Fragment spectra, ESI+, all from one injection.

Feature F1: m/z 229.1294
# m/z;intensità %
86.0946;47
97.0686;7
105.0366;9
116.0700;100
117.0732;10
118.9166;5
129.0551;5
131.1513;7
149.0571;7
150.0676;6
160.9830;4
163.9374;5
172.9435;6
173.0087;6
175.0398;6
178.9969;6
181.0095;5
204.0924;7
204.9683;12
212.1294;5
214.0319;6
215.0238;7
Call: Best ion formula, uncertain: C12H18N2NaO+. Another ion of the same compound would help confirm this. Much of the strong signal is not assigned to this ion. RT = 1.1 min

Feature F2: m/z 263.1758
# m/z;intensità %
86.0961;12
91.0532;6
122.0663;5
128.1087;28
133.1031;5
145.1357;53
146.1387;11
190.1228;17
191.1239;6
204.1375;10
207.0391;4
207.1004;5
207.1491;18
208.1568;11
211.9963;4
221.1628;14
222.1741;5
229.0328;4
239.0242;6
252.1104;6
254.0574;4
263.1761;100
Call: Best ion formula, uncertain: C15H23N2O2+. RT = 2.9 min.
Candidates for C15H22N2O2 [M+H]+, with the chance of each: N1-acetyl-N7-phenylacetyl cadaverine, CC(=O)NCCCCCNC(=O)Cc1ccccc1 43% | other 57%
Peak assignments: 86.0961: C5H12N+ | 91.0532: C7H7+ | 128.1087: C7H14NO+ | 190.1228: C12H16NO+ | 204.1375: C13H18NO+ | 207.1491: C12H19N2O+ | 221.1628: C13H21N2O+ | 263.1761: precursor

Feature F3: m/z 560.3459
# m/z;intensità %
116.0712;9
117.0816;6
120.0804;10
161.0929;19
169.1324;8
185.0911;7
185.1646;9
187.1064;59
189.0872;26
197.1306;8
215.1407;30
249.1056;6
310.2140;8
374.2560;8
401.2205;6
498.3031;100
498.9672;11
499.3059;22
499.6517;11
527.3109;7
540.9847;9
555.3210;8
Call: Small ions: 116.0712 C5H10NO2+. RT = 3.3 min

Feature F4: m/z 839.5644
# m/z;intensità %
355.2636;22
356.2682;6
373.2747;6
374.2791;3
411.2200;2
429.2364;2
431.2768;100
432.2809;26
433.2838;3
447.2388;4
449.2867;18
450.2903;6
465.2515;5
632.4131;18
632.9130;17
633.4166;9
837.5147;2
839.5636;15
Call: Composition C48H80NaO10+; not identified further. A better scan would help confirm this. RT = 4.0 min.
Peak assignments: 465.2515: C25H37O8+ | 633.4166: C38H58NaO6+ | 839.5636: precursor

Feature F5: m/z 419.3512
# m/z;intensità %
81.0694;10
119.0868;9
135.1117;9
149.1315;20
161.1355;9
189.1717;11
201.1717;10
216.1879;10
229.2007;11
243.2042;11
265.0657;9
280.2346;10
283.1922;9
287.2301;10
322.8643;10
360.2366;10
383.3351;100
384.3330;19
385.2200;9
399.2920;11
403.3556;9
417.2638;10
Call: Best ion formula, uncertain: C27H47O3+. RT = 5.3 min

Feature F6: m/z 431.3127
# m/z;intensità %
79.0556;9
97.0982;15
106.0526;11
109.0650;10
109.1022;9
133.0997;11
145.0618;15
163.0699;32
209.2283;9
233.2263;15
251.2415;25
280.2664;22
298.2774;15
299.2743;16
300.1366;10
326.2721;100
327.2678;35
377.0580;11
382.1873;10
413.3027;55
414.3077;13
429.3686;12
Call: Best ion formula, uncertain: C22H43N2O6+. RT = 5.9 min.
Peak assignments: 79.0556: C6H7+ | 109.0650: C7H9O+ | 109.1022: C8H13+ | 133.0997: C10H13+ | 145.0618: C5H9N2O3+ | 163.0699: C5H11N2O4+ | 209.2283: C15H29+ | 233.2263: C17H29+ | 280.2664: C18H34NO+ | 326.2721: C19H36NO3+ | 327.2678: C18H35N2O3+ | 413.3027: C22H41N2O5+

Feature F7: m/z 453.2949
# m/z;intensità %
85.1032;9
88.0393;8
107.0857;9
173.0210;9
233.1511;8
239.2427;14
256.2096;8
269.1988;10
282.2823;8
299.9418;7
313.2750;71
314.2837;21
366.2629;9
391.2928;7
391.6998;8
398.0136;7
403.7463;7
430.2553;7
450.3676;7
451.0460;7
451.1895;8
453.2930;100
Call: Best ion formula, uncertain: C22H42N2NaO6+. Another ion of the same compound would help confirm this. RT = 5.9 min.
Peak assignments: 88.0393: C3H6NO2+ | 107.0857: C8H11+ | 313.2750: C19H37O3+ | 314.2837: C20H37NNa+ | 391.2928: C21H40N2NaO3+ | 453.2930: precursor

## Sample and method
Species: Homo sapiens
MS platform: impact
Clinical group: healthy
Method: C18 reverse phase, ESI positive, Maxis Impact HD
Material: feces
Extract: ethanol-water (9:1)
Time: day 12
Study: Malawi Legume Study
Accession: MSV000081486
